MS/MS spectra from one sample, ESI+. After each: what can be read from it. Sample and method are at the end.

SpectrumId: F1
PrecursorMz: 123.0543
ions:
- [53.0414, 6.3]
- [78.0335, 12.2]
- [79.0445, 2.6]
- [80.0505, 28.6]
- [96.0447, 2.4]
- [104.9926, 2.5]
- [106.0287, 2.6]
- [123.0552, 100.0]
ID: Losses from the precursor: CH3NO to 78.0335. Small ions: 96.0447 C5H6NO+, 78.0335 C5H4N+. No formula scored well. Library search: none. Eluted at 0.4 min.

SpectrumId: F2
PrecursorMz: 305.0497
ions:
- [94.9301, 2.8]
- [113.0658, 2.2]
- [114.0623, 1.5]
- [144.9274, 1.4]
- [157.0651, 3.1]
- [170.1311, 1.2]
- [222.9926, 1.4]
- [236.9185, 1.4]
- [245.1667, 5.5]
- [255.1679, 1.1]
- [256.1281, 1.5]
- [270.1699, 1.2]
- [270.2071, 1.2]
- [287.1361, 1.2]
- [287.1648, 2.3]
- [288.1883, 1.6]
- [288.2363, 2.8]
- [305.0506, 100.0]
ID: No formula scored well. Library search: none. Eluted at 0.5 min.

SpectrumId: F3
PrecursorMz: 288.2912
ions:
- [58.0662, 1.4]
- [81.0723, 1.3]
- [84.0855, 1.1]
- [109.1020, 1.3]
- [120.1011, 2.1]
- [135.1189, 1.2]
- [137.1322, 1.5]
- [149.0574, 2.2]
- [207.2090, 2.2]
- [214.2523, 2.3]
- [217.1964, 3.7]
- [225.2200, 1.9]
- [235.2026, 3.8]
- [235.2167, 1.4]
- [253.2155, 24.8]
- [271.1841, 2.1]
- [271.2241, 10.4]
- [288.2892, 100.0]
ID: No formula scored well. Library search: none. Eluted at 0.8 min.

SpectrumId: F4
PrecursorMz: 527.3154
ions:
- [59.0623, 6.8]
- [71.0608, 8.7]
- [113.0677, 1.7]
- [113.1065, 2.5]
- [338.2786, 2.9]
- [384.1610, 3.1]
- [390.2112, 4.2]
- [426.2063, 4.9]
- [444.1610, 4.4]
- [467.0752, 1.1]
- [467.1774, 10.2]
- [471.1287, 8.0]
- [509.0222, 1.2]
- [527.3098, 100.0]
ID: Small ions: 113.1065 C6H13N2+, 71.0608 C3H7N2+. No formula scored well. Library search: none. Eluted at 1.0 min.

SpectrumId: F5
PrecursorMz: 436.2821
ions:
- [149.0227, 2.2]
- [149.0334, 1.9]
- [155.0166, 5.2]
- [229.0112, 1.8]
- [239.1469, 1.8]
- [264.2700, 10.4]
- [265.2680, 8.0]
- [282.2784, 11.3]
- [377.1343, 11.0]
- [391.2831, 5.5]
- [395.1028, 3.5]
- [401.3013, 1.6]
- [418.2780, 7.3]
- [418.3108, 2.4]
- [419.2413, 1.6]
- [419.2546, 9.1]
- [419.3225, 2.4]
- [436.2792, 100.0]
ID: Tentatively the lipid CerP 21:1;O2 (C21H42NO6P, [M+H]+). Eluted at 1.5 min.

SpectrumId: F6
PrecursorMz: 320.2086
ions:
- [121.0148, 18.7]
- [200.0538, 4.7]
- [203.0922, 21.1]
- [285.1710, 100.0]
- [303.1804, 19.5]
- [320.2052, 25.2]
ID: Losses from the precursor: H2O + NH3 to 285.1710. Ranked ion formulas (unconfirmed): C15H30NO6+ 0.70. Under C15H30NO6+: main product ions: 303.1804 C15H27O6+, 285.1710 C15H25O5+, 203.0922 C9H15O5+. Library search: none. Eluted at 1.8 min.

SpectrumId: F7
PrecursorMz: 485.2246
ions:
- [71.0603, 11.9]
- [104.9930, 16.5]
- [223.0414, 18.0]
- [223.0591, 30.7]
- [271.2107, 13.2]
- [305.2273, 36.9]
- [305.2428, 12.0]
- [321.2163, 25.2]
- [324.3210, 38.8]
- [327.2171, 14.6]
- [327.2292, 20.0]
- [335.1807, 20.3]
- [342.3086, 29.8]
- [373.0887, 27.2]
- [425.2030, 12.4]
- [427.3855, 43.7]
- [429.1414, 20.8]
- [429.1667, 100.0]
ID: Losses from the precursor: C2H4O2 to 425.2030. Small ions: 71.0603 C3H7N2+. No formula scored well. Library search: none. Eluted at 2.5 min.

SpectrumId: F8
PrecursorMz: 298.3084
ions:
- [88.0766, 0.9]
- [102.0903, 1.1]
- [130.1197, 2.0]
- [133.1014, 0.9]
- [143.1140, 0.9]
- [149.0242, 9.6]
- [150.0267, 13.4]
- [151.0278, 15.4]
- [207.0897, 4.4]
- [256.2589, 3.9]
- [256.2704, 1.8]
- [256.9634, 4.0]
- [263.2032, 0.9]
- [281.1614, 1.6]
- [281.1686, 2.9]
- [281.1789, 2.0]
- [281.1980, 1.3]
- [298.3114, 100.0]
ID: Small ions: 88.0766 C4H10NO+. No formula scored well. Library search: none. Eluted at 3.4 min.

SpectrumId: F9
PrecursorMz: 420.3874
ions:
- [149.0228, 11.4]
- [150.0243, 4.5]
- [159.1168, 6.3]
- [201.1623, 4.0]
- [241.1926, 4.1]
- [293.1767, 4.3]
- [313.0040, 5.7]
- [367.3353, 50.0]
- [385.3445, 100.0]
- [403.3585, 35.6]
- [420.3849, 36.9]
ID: Tentatively CC(C)CCCC(C)C1CCC2C3CC4OC45CC(O)CCC5(C)C3CCC12C or a related isomer (C27H46O2, [M+NH4]+). Likely class: Steroids and steroid derivatives. Eluted at 4.5 min.
Chance of each structure for C27H46O2 [M+NH4]+: 7alpha-Hydroxycholesterol, CC(C)CCCC(C)C1CCC2C3C(O)C=C4CC(O)CCC4(C)C3CCC12C: 0.30; CC(C)CCCC(C)C1CCC2C3CC4OC45CC(O)CCC5(C)C3CCC12C: 0.16; 5Alpha-Cholestan-3Beta-Ol-6-One, CC(C)CCCC(C)C1CCC2C3CC(=O)C4CC(O)CCC4(C)C3CCC12C: 0.15; 4beta-hydroxy-cholesterol (LMST01010014), CC(C)CCCC(C)C1CCC2C3CC=C4C(O)C(O)CCC4(C)C3CCC12C: 0.08; astropectenol D, CC(C)CCCC(C)C1CCC2C3=CCC4CC(O)CCC4(C)C3(O)CCC21C: 0.03; not listed: 0.28
Annotated peaks: 420.3849 C27H50NO2+ (precursor); 403.3585 C27H47O2+ (NH3 lost); 385.3445 C27H45O+ (H2O + NH3 lost); 367.3353 C27H43+ (2 H2O + NH3 lost); 159.1168 C12H15+

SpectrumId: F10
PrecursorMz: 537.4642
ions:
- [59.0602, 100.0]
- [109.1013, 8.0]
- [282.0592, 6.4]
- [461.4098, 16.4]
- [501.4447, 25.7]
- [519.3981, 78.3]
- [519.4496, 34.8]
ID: Losses from the precursor: 2 H2O to 501.4447. Small ions: 109.1013 C8H13+, 59.0602 C2H7N2+. No formula scored well. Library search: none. Eluted at 5.4 min.

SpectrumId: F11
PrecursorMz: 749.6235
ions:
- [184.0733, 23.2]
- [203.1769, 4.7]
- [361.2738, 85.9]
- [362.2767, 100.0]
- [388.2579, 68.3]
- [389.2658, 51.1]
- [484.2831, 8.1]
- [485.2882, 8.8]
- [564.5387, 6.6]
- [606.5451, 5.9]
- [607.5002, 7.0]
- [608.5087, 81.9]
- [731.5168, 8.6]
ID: Ion formula probably C41H86N2O7P+. Eluted at 6.3 min.

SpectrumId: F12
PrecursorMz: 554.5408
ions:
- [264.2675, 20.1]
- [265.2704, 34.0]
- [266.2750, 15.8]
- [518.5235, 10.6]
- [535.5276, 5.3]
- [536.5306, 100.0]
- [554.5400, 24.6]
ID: Ion formula probably C35H70NO3+. What was isolated is the M+2 isotope of that ion. Eluted at 7.1 min.

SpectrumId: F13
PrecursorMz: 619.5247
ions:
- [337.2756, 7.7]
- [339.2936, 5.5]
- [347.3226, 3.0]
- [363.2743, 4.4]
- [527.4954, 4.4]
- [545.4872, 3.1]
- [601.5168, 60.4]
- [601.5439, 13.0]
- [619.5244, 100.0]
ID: Ranked ion formulas (unconfirmed): C34H71N2O7+ 0.83. Top candidate: [M+H]+ of C34H70N2O7. Under C34H71N2O7+: peaks explained: 601.5168 C34H69N2O6+, 545.4872 C31H65N2O5+, 363.2743 C19H39O6+. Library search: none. Eluted at 7.7 min.

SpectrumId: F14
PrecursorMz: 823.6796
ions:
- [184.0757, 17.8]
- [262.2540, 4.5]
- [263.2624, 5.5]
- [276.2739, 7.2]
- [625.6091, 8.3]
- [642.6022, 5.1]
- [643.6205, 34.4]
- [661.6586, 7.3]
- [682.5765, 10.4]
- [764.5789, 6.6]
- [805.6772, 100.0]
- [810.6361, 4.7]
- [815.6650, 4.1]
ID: Ion formula probably C48H91N2O8+. This ion alone may not settle the call. Eluted at 7.9 min.

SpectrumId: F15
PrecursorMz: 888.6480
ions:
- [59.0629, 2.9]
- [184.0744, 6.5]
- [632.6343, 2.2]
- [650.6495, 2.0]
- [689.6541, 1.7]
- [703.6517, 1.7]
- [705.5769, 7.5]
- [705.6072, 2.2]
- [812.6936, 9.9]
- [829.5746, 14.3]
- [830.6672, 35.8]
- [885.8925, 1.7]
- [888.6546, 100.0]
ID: Ion formula probably C52H91NO8P+. Eluted at 8.3 min.

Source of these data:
Organism: Mus musculus
Study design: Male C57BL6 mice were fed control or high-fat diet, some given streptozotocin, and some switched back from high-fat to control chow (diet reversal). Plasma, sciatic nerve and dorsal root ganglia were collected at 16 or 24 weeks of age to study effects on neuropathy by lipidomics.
Sample: treatment: high-fat diet; strain: C57BL/6; time: 16 weeks of age; material: sciatic nerve
Study: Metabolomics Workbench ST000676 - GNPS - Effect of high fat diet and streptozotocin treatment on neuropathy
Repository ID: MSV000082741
